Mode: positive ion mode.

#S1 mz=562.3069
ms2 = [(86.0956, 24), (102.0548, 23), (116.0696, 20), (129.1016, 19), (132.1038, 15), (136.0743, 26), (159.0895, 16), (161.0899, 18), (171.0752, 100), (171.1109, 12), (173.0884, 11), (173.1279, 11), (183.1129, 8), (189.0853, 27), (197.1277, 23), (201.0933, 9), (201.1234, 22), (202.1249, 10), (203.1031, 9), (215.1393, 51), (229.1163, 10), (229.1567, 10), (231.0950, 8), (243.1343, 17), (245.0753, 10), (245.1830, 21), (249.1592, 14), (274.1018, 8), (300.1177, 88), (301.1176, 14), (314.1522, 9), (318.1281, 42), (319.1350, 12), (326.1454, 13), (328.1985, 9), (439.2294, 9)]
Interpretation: Ion formula probably C24H44N5O10+. Estimated probability 0.72. tR 209 s.
Assigned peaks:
- 86.0956 C5H12N+
- 102.0548 C4H8NO2+
- 116.0696 C5H10NO2+
- 129.1016 C6H13N2O+
- 136.0743 C6H8N4+•
- 171.0752 C7H11N2O3+
- 173.1279 C8H17N2O2+
- 183.1129 C9H15N2O2+
- 197.1277 C10H17N2O2+
- 201.1234 C9H17N2O3+
- 203.1031 C8H15N2O4+
- 215.1393 C10H19N2O3+
- 229.1163 C8H15N5O3+•
- 243.1343 C11H19N2O4+
- 245.0753 C7H11N5O5+•
- 249.1592 C14H21N2O2+
- 274.1018 C10H16N3O6+
- 300.1177 C12H18N3O6+
- 301.1176 C16H17N2O4+
- 318.1281 C12H20N3O7+
- 319.1350 C9H23N2O10+
- 326.1454 C13H20N5O5+
- 439.2294 C18H35N2O10+

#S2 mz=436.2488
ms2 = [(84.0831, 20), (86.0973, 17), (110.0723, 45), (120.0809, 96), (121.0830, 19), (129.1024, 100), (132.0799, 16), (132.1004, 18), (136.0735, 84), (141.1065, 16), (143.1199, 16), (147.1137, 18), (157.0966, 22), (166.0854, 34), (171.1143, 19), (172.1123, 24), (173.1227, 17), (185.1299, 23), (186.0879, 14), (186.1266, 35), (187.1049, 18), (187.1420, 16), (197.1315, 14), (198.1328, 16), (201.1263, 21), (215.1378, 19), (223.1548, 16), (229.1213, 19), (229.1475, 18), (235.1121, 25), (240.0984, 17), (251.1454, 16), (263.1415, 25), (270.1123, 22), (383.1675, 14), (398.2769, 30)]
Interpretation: Small ions: 172.1123 C12H14N+, 157.0966 C7H13N2O2+, 132.0799 C9H10N+, 129.1024 C6H13N2O+, 120.0809 C8H10N+. Possible markers: 120.0809 (phenylalanine immonium). tR 205 s.

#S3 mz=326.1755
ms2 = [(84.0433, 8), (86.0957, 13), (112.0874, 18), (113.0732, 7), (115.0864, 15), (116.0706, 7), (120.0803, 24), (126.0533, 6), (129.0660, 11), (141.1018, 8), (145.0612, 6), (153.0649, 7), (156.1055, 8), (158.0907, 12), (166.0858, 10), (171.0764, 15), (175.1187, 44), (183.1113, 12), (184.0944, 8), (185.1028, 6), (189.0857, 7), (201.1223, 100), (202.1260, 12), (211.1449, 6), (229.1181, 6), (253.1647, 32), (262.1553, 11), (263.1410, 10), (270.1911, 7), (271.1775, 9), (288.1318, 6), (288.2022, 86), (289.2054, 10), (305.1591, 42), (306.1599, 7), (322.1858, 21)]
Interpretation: Small ions: 141.1018 C7H13N2O+, 120.0803 C8H10N+, 116.0706 C5H10NO2+, 115.0864 C5H11N2O+, 86.0957 C5H12N+. Possible markers: 120.0803 (phenylalanine immonium). tR 207 s.

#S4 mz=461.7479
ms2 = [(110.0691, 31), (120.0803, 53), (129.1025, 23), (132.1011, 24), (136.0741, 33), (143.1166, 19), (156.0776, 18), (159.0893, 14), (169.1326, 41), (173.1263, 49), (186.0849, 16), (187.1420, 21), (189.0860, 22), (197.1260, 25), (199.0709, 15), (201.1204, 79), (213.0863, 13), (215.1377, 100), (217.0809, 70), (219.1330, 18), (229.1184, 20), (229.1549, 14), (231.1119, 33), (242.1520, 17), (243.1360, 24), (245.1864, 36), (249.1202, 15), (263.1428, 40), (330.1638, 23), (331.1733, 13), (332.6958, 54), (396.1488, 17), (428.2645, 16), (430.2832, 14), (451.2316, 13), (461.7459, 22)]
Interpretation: Small ions: 129.1025 C6H13N2O+, 120.0803 C8H10N+. Possible markers: 120.0803 (phenylalanine immonium). tR 209 s.

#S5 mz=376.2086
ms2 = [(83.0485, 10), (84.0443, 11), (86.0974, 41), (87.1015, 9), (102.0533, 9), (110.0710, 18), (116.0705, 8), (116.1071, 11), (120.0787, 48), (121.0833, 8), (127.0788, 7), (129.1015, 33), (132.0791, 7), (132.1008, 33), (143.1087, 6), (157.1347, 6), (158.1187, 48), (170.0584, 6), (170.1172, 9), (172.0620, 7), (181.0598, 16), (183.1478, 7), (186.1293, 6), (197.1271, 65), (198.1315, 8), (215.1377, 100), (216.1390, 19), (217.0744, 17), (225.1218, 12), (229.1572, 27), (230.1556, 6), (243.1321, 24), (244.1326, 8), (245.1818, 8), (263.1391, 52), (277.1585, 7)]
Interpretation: Small ions: 170.1172 C9H16NO2+, 116.1071 C6H14NO+, 116.0705 C5H10NO2+, 110.0710 C5H8N3+, 84.0443 C4H6NO+. Possible markers: 110.0710 (histidine immonium). tR 208 s.

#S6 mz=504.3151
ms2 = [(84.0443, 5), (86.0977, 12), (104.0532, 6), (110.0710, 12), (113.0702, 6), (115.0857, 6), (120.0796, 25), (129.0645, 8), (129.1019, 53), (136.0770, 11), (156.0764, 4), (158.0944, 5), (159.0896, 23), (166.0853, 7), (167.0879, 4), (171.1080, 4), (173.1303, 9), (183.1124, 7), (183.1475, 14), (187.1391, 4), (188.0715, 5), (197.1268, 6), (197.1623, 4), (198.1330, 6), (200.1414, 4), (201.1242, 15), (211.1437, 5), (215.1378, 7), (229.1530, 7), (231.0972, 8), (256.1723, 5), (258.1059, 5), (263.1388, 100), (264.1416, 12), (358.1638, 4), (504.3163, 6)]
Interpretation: Small ions: 129.1019 C6H13N2O+, 115.0857 C5H11N2O+, 113.0702 C5H9N2O+, 110.0710 C5H8N3+. tR 210 s.

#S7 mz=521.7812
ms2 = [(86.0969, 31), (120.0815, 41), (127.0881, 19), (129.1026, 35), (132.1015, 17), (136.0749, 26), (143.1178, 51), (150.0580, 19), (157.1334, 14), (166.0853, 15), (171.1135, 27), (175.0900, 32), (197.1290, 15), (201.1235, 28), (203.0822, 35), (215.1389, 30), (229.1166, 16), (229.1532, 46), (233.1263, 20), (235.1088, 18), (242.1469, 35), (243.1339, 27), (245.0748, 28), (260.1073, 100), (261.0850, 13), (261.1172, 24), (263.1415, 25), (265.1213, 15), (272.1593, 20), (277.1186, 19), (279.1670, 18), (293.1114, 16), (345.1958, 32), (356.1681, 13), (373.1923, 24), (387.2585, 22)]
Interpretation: Small ions: 157.1334 C8H17N2O+, 143.1178 C7H15N2O+, 132.1015 C6H14NO2+, 86.0969 C5H12N+. Possible markers: 86.0969 (leucine or isoleucine immonium). tR 207 s.

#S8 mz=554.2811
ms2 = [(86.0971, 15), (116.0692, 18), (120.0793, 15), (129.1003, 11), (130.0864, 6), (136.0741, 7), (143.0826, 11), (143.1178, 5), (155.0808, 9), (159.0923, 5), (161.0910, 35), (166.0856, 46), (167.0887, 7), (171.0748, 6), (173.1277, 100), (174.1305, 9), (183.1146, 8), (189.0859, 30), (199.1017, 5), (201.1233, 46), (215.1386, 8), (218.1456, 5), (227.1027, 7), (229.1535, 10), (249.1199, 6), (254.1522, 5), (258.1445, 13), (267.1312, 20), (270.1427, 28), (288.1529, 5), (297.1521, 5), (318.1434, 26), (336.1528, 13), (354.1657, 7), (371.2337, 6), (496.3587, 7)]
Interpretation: Likely formula C25H39N5O9 ([M+H]+, ion C25H40N5O9+). Estimated probability 0.85. tR 209 s.
Structure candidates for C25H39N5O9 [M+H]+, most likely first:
- CC(C)CC(NC(=O)C(N)CO)C(=O)NC(CO)C(=O)NC(C(=O)NC(Cc1ccccc1)C(=O)O)C(C)O (in silico): 0.07
- CCC(C)C(NC(=O)C(N)CO)C(=O)NC(CO)C(=O)NC(C(=O)NC(Cc1ccccc1)C(=O)O)C(C)O (in silico): 0.04
- not listed: 0.89
Assigned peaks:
- 86.0971 C5H12N+
- 130.0864 C6H12NO2+
- 143.1178 C7H15N2O+
- 155.0808 C7H11N2O2+
- 161.0910 C6H13N2O3+
- 166.0856 C9H12NO2+
- 173.1277 C8H17N2O2+
- 189.0859 C7H13N2O4+
- 201.1233 C9H17N2O3+
- 215.1386 C10H19N2O3+
- 227.1027 C10H15N2O4+
- 229.1535 C11H21N2O3+
- 258.1445 C11H20N3O4+
- 318.1434 C16H20N3O4+
- 354.1657 C16H24N3O6+

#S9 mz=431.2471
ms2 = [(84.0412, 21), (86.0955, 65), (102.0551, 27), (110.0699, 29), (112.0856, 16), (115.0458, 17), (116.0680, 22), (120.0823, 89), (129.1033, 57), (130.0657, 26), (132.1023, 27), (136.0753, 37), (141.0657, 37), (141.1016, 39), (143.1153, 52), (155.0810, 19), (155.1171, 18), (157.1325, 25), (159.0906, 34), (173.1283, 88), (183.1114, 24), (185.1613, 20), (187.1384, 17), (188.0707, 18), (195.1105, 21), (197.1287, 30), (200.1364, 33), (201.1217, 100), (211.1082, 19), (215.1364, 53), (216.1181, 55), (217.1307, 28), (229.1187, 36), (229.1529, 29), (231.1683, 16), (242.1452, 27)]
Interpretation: Small ions: 173.1283 C8H17N2O2+, 155.0810 C7H11N2O2+, 141.1016 C7H13N2O+, 141.0657 C6H9N2O2+, 136.0753 C8H10NO+, 102.0551 C4H8NO2+. Possible markers: 136.0753 (tyrosine immonium). tR 211 s.

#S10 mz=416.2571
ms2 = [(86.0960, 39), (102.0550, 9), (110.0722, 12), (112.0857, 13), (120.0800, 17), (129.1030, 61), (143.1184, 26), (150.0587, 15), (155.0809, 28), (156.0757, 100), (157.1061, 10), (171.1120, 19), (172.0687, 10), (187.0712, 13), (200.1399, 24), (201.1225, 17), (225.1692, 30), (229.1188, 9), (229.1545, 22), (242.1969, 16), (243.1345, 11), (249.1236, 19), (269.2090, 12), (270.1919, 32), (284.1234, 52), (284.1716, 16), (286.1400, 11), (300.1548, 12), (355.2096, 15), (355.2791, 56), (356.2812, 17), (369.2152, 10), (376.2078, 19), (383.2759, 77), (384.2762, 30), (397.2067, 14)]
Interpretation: Small ions: 155.0809 C7H11N2O2+, 120.0800 C8H10N+, 102.0550 C4H8NO2+, 86.0960 C5H12N+. Possible markers: 120.0800 (phenylalanine immonium), 86.0960 (leucine or isoleucine immonium). tR 206 s.

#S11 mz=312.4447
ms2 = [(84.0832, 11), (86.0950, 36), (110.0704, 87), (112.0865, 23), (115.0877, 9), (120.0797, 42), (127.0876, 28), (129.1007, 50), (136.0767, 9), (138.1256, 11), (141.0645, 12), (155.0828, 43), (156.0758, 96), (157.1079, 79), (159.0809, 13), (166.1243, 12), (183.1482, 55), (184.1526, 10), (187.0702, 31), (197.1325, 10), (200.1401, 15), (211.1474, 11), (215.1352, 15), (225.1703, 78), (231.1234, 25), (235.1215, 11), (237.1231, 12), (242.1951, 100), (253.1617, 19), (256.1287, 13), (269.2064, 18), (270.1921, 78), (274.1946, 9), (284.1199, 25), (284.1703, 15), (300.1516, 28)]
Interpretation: Small ions: 112.0865 C5H10N3+, 110.0704 C5H8N3+. Possible markers: 110.0704 (histidine immonium). tR 209 s.

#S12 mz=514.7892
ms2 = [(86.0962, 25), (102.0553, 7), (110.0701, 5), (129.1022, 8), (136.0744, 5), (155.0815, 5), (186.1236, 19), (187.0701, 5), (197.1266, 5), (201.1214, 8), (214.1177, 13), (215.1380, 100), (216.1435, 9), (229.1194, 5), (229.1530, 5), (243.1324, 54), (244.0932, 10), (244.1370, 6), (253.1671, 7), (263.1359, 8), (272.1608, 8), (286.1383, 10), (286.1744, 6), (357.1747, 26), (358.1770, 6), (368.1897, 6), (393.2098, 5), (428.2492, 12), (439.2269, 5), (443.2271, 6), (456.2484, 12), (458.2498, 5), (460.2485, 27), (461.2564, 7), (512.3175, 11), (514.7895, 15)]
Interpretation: Small ions: 129.1022 C6H13N2O+, 102.0553 C4H8NO2+, 86.0962 C5H12N+. Possible markers: 86.0962 (leucine or isoleucine immonium). tR 209 s.

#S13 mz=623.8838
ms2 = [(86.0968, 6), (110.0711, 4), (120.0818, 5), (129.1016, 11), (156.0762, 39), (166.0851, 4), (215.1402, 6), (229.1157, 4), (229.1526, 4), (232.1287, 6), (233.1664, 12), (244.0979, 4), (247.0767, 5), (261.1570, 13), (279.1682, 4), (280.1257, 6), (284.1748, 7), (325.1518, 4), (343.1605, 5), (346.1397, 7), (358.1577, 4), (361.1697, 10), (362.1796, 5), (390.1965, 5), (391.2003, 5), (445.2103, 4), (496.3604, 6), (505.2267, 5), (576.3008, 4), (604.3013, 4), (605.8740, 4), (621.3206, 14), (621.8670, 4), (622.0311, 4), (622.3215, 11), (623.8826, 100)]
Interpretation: Mass differences fit H2O to 605.8740. Small ions: 156.0762 C6H10N3O2+, 129.1016 C6H13N2O+, 110.0711 C5H8N3+, 86.0968 C5H12N+. Possible markers: 86.0968 (leucine or isoleucine immonium). tR 208 s.

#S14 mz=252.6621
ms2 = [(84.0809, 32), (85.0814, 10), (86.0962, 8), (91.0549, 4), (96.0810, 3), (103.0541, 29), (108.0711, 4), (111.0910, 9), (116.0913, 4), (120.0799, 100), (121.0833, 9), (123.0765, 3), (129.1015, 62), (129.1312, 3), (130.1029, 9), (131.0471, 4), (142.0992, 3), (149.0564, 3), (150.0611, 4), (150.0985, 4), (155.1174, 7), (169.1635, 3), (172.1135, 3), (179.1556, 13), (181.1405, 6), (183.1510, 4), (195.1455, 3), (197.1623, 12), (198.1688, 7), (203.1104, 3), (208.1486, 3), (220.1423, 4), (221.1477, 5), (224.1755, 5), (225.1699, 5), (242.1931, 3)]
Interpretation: No annotation. tR 210 s.

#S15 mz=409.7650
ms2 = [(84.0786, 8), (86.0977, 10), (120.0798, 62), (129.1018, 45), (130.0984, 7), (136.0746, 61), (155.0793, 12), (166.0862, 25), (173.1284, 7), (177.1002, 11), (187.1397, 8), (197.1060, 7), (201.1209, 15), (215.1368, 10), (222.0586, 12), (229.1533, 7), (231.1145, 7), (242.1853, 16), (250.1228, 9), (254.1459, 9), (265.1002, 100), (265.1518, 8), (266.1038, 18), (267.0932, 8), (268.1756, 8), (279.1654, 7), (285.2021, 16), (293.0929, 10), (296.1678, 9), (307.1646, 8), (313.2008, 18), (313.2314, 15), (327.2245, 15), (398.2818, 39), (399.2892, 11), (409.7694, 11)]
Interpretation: Small ions: 173.1284 C8H17N2O2+, 166.0862 C9H12NO2+, 129.1018 C6H13N2O+. tR 212 s.

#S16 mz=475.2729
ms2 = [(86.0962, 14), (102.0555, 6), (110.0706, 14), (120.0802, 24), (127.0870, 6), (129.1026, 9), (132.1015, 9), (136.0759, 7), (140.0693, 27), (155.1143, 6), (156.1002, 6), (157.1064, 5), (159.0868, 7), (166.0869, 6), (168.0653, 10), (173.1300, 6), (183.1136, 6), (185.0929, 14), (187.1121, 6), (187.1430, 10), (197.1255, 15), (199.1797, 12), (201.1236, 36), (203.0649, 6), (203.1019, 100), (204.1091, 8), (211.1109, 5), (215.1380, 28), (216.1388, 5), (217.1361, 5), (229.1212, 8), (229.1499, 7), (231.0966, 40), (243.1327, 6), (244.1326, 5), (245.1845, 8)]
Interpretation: Ion formula probably C21H39N4O8+. A better scan would help confirm this. Estimated probability 0.67. tR 212 s.
Assigned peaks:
- 86.0962 C5H12N+
- 102.0555 C4H8NO2+
- 110.0706 C5H8N3+
- 120.0802 C8H10N+
- 127.0870 C6H11N2O+
- 129.1026 C6H13N2O+
- 132.1015 C6H14NO2+
- 136.0759 C8H10NO+
- 140.0693 C5H8N4O+•
- 159.0868 C5H11N4O2+
- 168.0653 C8H10NO3+
- 187.1121 C13H15O+
- 187.1430 C9H19N2O2+
- 199.1797 C11H23N2O+
- 201.1236 C9H17N2O3+
- 203.0649 C7H11N2O5+
- 203.1019 C8H15N2O4+
- 211.1109 C15H15O+
- 215.1380 C10H19N2O3+
- 229.1212 C15H17O2+
- 231.0966 C9H15N2O5+
- 243.1327 C11H19N2O4+
- 244.1326 C15H18NO2+
- 245.1845 C12H25N2O3+

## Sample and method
Organism: Homo sapiens
Mass spectrometer: maXis
Study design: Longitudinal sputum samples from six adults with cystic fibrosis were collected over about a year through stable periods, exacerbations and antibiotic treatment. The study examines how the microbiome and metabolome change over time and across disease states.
Sample metadata: material: sputum; extract: ethyl acetate and methanol; clinical group: cystic fibrosis; method: Bruker maXis Impact II, C18 reversed-phase LC-MS/MS
Project: Longitudinal CF Sputum Samples
Tags: Cystic Fibrosis
Repository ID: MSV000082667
